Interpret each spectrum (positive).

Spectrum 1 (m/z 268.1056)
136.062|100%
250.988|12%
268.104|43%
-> C10H14N5O4+; most likely C10H13N5O4 as [M+H]+. No structure assigned. Elutes at 9.0 min.
Ranked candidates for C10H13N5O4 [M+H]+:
2-(hydroxymethyl)-5-(2-imino-1H-purin-9-yl)oxolane-3,4-diol, N=c1nc2c(c[nH]1)ncn2C1OC(CO)C(O)C1O, p=0.13
2-(6-aminopurin-9-yl)-5-methoxyoxolane-3,4-diol, COC1OC(n2cnc3c(N)ncnc32)C(O)C1O, p=0.11
Adenosine, Nc1ncnc2c1ncn2C1OC(CO)C(O)C1O, p=0.08
2-(hydroxymethyl)-5-(6-imino-7H-purin-1-yl)oxolane-3,4-diol, N=c1c2[nH]cnc2ncn1C1OC(CO)C(O)C1O, p=0.04
something else, p=0.64
Peak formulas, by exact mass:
268.104: C10H14N5O4+ precursor
136.062: C5H6N5+ (loss of C5H8O4)

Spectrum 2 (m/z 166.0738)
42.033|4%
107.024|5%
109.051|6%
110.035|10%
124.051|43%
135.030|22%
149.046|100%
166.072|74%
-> [M+H]+ of C6H7N5O; a weak lead is 1-Methylguanine, Cn1c(N)nc2nc[nH]c2c1=O or something close to it. Class: Imidazopyrimidines. Elutes at 10.1 min.
Ranked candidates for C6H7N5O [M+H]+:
1-Methylguanine, Cn1c(N)nc2nc[nH]c2c1=O, p=0.28
O6-MeG, COc1nc(N)nc2nc[nH]c12, p=0.12
Cn1c(=O)[nH]c2[nH]cnc2c1=N, p=0.12
something else, p=0.48
Peak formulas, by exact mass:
166.072: C6H8N5O+ precursor
149.046: C6H5N4O+ (loss of NH3)
135.030: C5H3N4O+ (loss of CH5N)
124.051: C5H6N3O+ (loss of CH2N2)
110.035: C4H4N3O+ (loss of C2H4N2)
109.051: C4H5N4+ (loss of C2H3NO)
107.024: C5H3N2O+ (loss of CH5N3)
42.033: C2H4N+ (loss of C4H4N4O)

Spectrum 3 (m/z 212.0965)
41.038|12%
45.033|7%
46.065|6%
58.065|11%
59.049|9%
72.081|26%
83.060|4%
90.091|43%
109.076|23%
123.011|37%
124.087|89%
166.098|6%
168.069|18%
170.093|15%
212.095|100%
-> The ion is C7H18NO4S+. Class: Organic sulfonic acids and derivatives. This scan alone may not settle the call. Elutes at 9.0 min.
Ranked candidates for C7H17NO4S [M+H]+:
C[N+](C)(CCO)CCCS(=O)(=O)[O-], p=0.30
something else, p=0.70
Peak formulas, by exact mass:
212.095: C7H18NO4S+ precursor
168.069: C5H14NO3S+ (loss of C2H4O)
123.011: C3H7O3S+ (loss of C4H11NO)
90.091: C4H12NO+ (loss of C3H6O3S)
72.081: C4H10N+ (loss of C3H8O4S)
59.049: C3H7O+ (loss of C4H11NO3S)
58.065: C3H8N+ (loss of C4H10O4S)
46.065: C2H8N+ (loss of C5H10O4S)
45.033: C2H5O+ (loss of C5H13NO3S)
41.038: C3H5+ (loss of C4H13NO4S)

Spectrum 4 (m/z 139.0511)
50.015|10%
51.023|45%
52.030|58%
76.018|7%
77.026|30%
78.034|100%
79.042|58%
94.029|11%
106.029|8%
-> [M+H]+ of C6H6N2O2; best candidate, uncertain: Nicotinamide N-oxide, NC(=O)c1ccc[n+]([O-])c1. Class: Pyridines and derivatives. Elutes at 9.5 min.
Ranked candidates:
Nicotinamide N-oxide, NC(=O)c1ccc[n+]([O-])c1 as [M+H]+, p=0.60
1-aminopyridin-1-ium-4-carboxylic acid, N[n+]1ccc(C(=O)O)cc1 as [M+H]+, p=0.07
1-oxidopyridin-1-ium-4-carboxamide, NC(=O)c1cc[n+]([O-])cc1 as [M+H]+, p=0.03
something else, p=0.30
Peak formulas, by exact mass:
94.029: C5H4NO+ (loss of CH3NO)
79.042: C5H5N+•
78.034: C5H4N+ (loss of CH3NO2)
77.026: C5H3N+•
51.023: C4H3+ (loss of C2H4N2O2)
50.015: C4H2+•

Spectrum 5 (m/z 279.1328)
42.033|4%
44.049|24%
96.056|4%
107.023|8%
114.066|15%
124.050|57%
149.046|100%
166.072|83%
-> Fragments with one fitting formula: 166.072 C6H8N5O+, 114.066 C4H8N3O+, 107.023 C5H3N2O+, 44.049 C2H6N+. Formula: undetermined. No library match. Elutes at 10.3 min.

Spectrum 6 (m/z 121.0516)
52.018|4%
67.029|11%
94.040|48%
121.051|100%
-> Likely Purine, c1ncc2nc[nH]c2n1 (C5H4N4, [M+H]+). Elutes at 9.2 min.
Ranked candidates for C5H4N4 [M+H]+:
Purine, c1ncc2nc[nH]c2n1, p=0.86
something else, p=0.14
Peak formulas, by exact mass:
121.051: C5H5N4+ precursor
94.040: C4H4N3+ (loss of HCN)
67.029: C3H3N2+ (loss of C2H2N2)
52.018: C3H2N+ (loss of C2H3N3)

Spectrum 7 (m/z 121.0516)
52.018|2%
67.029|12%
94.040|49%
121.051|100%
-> Likely Purine, c1ncc2nc[nH]c2n1 (C5H4N4, [M+H]+). Elutes at 9.7 min.
Ranked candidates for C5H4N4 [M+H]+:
Purine, c1ncc2nc[nH]c2n1, p=0.86
something else, p=0.14
Peak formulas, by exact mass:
121.051: C5H5N4+ precursor
94.040: C4H4N3+ (loss of HCN)
67.029: C3H3N2+ (loss of C2H2N2)
52.018: C3H2N+ (loss of C2H3N3)

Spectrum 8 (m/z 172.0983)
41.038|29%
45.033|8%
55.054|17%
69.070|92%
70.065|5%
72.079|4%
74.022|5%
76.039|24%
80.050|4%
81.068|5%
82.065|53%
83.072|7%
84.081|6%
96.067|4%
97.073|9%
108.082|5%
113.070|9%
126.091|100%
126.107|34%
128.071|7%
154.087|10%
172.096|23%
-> The ion is C8H14NO3+. Class: Carboxylic acids and derivatives. This scan alone may not settle the call. Elutes at 9.1 min.
Peak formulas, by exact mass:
172.096: C8H14NO3+ precursor
154.087: C8H12NO2+ (loss of H2O)
128.071: C6H10NO2+ (loss of C2H4O)
126.091: C7H12NO+ (loss of CH2O2)
84.081: C5H10N+ (loss of C3H4O3)
82.065: C5H8N+ (loss of C3H6O3)
76.039: C2H6NO2+ (loss of C6H8O)
70.065: C4H8N+ (loss of C4H6O3)
69.070: C5H9+ (loss of C3H5NO3)
55.054: C4H7+ (loss of C4H7NO3)
45.033: C2H5O+ (loss of C6H9NO2)
41.038: C3H5+ (loss of C5H9NO3)

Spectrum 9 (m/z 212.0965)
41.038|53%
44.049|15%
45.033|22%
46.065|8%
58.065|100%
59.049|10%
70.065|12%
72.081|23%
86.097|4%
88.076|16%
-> Likely C[N+](C)(CCO)CCCS(=O)(=O)[O-] (C7H18NO4S, [M]+). Class: Organic sulfonic acids and derivatives. Elutes at 10.0 min.
Ranked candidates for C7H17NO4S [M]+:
C[N+](C)(CCO)CCCS(=O)(=O)[O-], p=0.81
something else, p=0.19
Peak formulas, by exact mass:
88.076: C4H10NO+ (loss of C3H8O3S)
86.097: C5H12N+ (loss of C2H6O4S)
72.081: C4H10N+ (loss of C3H8O4S)
70.065: C4H8N+ (loss of C3H10O4S)
59.049: C3H7O+ (loss of C4H11NO3S)
58.065: C3H8N+ dimethyliminium
46.065: C2H8N+ (loss of C5H10O4S)
45.033: C2H5O+ (loss of C5H13NO3S)
44.049: C2H6N+ (loss of C5H12O4S)
41.038: C3H5+ (loss of C4H13NO4S)

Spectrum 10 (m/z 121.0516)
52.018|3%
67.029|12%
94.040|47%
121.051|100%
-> Likely Purine, c1ncc2nc[nH]c2n1 (C5H4N4, [M+H]+). Elutes at 9.1 min.
Ranked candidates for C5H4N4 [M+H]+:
Purine, c1ncc2nc[nH]c2n1, p=0.86
something else, p=0.14
Peak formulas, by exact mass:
121.051: C5H5N4+ precursor
94.040: C4H4N3+ (loss of HCN)
67.029: C3H3N2+ (loss of C2H2N2)
52.018: C3H2N+ (loss of C2H3N3)

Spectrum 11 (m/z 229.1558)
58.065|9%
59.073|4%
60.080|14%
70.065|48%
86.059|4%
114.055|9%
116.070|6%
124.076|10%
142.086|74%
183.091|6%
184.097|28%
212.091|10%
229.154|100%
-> Likely Tmap, CC(C(=O)N1CCCC1C(=O)[O-])[N+](C)(C)C (C11H21N2O3, [M]+). Class: Carboxylic acids and derivatives. Elutes at 9.9 min.
Ranked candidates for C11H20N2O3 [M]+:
Tmap, CC(C(=O)N1CCCC1C(=O)[O-])[N+](C)(C)C, p=0.77
something else, p=0.23
Peak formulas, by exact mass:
229.154: C11H21N2O3+ precursor
184.097: C9H14NO3+ (loss of C2H7N)
142.086: C7H12NO2+ (loss of C4H9NO)
124.076: C7H10NO+ (loss of C4H11NO2)
116.070: C5H10NO2+ (loss of C6H11NO)
114.055: C5H8NO2+ (loss of C6H13NO)
86.059: C4H8NO+ (loss of C7H13NO2)
70.065: C4H8N+ pyrrolinium (proline/pyrrolidine immonium)
60.080: C3H10N+ protonated trimethylamine
58.065: C3H8N+ (loss of C8H13NO3)

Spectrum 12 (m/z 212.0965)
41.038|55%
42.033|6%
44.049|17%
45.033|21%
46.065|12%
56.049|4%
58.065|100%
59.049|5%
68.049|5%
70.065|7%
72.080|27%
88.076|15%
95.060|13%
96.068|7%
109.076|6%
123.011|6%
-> Likely C[N+](C)(CCO)CCCS(=O)(=O)[O-] (C7H18NO4S, [M]+). Class: Organic sulfonic acids and derivatives. Elutes at 9.6 min.
Ranked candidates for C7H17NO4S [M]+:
C[N+](C)(CCO)CCCS(=O)(=O)[O-], p=0.81
something else, p=0.19
Peak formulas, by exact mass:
123.011: C3H7O3S+ (loss of C4H11NO)
88.076: C4H10NO+ (loss of C3H8O3S)
72.080: C4H10N+ (loss of C3H8O4S)
70.065: C4H8N+ (loss of C3H10O4S)
68.049: C4H6N+ (loss of C3H12O4S)
59.049: C3H7O+ (loss of C4H11NO3S)
58.065: C3H8N+ dimethyliminium
56.049: C3H6N+ (loss of C4H12O4S)
46.065: C2H8N+ (loss of C5H10O4S)
45.033: C2H5O+ (loss of C5H13NO3S)
44.049: C2H6N+ (loss of C5H12O4S)
42.033: C2H4N+ (loss of C5H14O4S)
41.038: C3H5+ (loss of C4H13NO4S)

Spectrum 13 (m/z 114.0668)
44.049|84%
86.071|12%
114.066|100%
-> [M+H]+ of C4H7N3O; best candidate, uncertain: Creatinine, CN1CC(=O)NC1=N. Elutes at 10.0 min.
Ranked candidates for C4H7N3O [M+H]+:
Creatinine, CN1CC(=O)NC1=N, p=0.70
something else, p=0.30
Peak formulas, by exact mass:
114.066: C4H8N3O+ precursor
86.071: C3H8N3+ (loss of CO)
44.049: C2H6N+ (loss of C2H2N2O)

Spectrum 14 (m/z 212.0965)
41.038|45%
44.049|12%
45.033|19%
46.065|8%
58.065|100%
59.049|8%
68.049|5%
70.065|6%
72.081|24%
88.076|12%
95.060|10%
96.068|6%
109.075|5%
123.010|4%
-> Likely C[N+](C)(CCO)CCCS(=O)(=O)[O-] (C7H18NO4S, [M]+). Class: Organic sulfonic acids and derivatives. Elutes at 9.6 min.
Ranked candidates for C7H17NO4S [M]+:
C[N+](C)(CCO)CCCS(=O)(=O)[O-], p=0.81
something else, p=0.19
Peak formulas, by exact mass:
123.010: C3H7O3S+ (loss of C4H11NO)
88.076: C4H10NO+ (loss of C3H8O3S)
72.081: C4H10N+ (loss of C3H8O4S)
70.065: C4H8N+ (loss of C3H10O4S)
68.049: C4H6N+ (loss of C3H12O4S)
59.049: C3H7O+ (loss of C4H11NO3S)
58.065: C3H8N+ dimethyliminium
46.065: C2H8N+ (loss of C5H10O4S)
45.033: C2H5O+ (loss of C5H13NO3S)
44.049: C2H6N+ (loss of C5H12O4S)
41.038: C3H5+ (loss of C4H13NO4S)

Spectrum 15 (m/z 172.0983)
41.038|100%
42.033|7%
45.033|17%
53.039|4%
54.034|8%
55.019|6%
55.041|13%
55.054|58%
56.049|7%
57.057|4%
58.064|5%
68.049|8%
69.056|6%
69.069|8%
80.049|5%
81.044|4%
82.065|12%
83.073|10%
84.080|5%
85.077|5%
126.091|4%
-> Ion formula probably C8H14NO3+. This ion alone may not settle the call. Elutes at 9.1 min.
Peak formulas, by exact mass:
126.091: C7H12NO+ (loss of CH2O2)
84.080: C5H10N+ (loss of C3H4O3)
82.065: C5H8N+ (loss of C3H6O3)
80.049: C5H6N+ (loss of C3H8O3)
68.049: C4H6N+ (loss of C4H8O3)
56.049: C3H6N+ (loss of C5H8O3)
55.054: C4H7+ (loss of C4H7NO3)
54.034: C3H4N+ (loss of C5H10O3)
53.039: C4H5+ (loss of C4H9NO3)
45.033: C2H5O+ (loss of C6H9NO2)
42.033: C2H4N+ (loss of C6H10O3)
41.038: C3H5+ (loss of C5H9NO3)

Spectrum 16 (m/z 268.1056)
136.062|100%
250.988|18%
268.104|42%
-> C10H14N5O4+; most likely C10H13N5O4 as [M+H]+. No structure assigned. Elutes at 9.0 min.
Ranked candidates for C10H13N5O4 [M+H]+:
2-(hydroxymethyl)-5-(2-imino-1H-purin-9-yl)oxolane-3,4-diol, N=c1nc2c(c[nH]1)ncn2C1OC(CO)C(O)C1O, p=0.16
2-(6-aminopurin-9-yl)-5-methoxyoxolane-3,4-diol, COC1OC(n2cnc3c(N)ncnc32)C(O)C1O, p=0.11
Adenosine, Nc1ncnc2c1ncn2C1OC(CO)C(O)C1O, p=0.07
something else, p=0.66
Peak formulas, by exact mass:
268.104: C10H14N5O4+ precursor
136.062: C5H6N5+ (loss of C5H8O4)

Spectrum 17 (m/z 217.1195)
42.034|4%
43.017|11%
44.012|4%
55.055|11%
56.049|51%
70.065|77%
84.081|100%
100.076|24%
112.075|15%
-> [M+H]+ of C9H16N2O4; a weak lead is 2,5-Bis(acetylamino)pentanoic acid, CC(=O)NCCCC(NC(C)=O)C(=O)O or something close to it. Class: Carboxylic acids and derivatives. Elutes at 9.1 min.
Ranked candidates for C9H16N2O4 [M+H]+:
2,5-Bis(acetylamino)pentanoic acid, CC(=O)NCCCC(NC(C)=O)C(=O)O, p=0.21
2-acetamido-6-formamidohexanoic acid, CC(=O)NC(CCCCNC=O)C(=O)O (in silico), p=0.05
6-acetamido-2-formamidohexanoic acid, CC(=O)NCCCCC(NC=O)C(=O)O, p=0.04
something else, p=0.70
Peak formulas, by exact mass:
112.075: C6H10NO+ (loss of C3H7NO3)
100.076: C5H10NO+ (loss of C4H7NO3)
84.081: C5H10N+ (loss of C4H7NO4)
70.065: C4H8N+ (loss of C5H9NO4)
56.049: C3H6N+ (loss of C6H11NO4)
55.055: C4H7+ (loss of C5H10N2O4)
44.012: CH2NO+ (loss of C8H15NO3)
43.017: C2H3O+ (loss of C7H14N2O3)
42.034: C2H4N+ (loss of C7H13NO4)

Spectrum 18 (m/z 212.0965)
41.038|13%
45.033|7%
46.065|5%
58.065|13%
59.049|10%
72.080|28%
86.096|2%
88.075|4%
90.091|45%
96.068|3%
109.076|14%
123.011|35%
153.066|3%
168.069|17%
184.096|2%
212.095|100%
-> The ion is C7H18NO4S+. Class: Organic sulfonic acids and derivatives. Elutes at 9.6 min.
Ranked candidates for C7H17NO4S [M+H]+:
C[N+](C)(CCO)CCCS(=O)(=O)[O-], p=0.30
something else, p=0.70
Peak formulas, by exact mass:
212.095: C7H18NO4S+ precursor
168.069: C5H14NO3S+ (loss of C2H4O)
123.011: C3H7O3S+ (loss of C4H11NO)
90.091: C4H12NO+ (loss of C3H6O3S)
88.075: C4H10NO+ (loss of C3H8O3S)
86.096: C5H12N+ (loss of C2H6O4S)
72.080: C4H10N+ (loss of C3H8O4S)
59.049: C3H7O+ (loss of C4H11NO3S)
58.065: C3H8N+ (loss of C4H10O4S)
46.065: C2H8N+ (loss of C5H10O4S)
45.033: C2H5O+ (loss of C5H13NO3S)
41.038: C3H5+ (loss of C4H13NO4S)

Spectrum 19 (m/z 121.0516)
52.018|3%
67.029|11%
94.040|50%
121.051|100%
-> Likely Purine, c1ncc2nc[nH]c2n1 (C5H4N4, [M+H]+). Elutes at 9.7 min.
Ranked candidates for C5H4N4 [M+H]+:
Purine, c1ncc2nc[nH]c2n1, p=0.86
something else, p=0.14
Peak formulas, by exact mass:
121.051: C5H5N4+ precursor
94.040: C4H4N3+ (loss of HCN)
67.029: C3H3N2+ (loss of C2H2N2)
52.018: C3H2N+ (loss of C2H3N3)

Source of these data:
Organism: Mus musculus
Mass spectrometer: Agilent 6545 series quadrupole
Preparation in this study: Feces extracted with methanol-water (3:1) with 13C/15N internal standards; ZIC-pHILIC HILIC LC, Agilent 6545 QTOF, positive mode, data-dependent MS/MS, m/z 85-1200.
Material: feces
Strain: C57BL/6
Mouse group: B
Time: day 6
Title: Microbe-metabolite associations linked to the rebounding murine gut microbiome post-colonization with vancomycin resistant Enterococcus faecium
